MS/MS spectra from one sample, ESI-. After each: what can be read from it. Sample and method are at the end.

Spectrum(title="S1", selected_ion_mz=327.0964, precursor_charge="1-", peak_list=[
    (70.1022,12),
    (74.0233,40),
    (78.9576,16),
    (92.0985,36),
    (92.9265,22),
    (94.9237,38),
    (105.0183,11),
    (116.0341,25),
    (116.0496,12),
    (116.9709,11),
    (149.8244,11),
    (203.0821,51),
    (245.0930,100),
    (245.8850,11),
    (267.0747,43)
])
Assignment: Precursor loses C2H4O2 to 267.0747. Observed at 0.3 min. Energy setting: 32.5.

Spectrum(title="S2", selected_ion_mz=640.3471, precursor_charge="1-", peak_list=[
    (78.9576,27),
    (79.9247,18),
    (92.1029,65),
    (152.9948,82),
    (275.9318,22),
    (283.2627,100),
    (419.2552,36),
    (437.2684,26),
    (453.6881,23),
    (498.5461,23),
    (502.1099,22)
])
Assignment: The ion is C29H55NO12P-. This ion alone may not settle the call. Observed at 2.4 min. Energy setting: 32.5.

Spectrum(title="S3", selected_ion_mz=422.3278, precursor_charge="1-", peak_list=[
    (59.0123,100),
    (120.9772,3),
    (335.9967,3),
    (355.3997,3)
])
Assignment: Tentative composition C25H44NO4-. Much of the strong signal is not assigned to this ion. Observed at 2.0 min. Energy setting: 32.5.

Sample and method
Source: Homo sapiens
Instrument: Thermo Q Exactive Orbitrap
Run details: material: cultured CD34+-derived reticulocytes; extract: MeOH:MeCN:H2O (5:3:2); method: lipidomics, negative mode
Project: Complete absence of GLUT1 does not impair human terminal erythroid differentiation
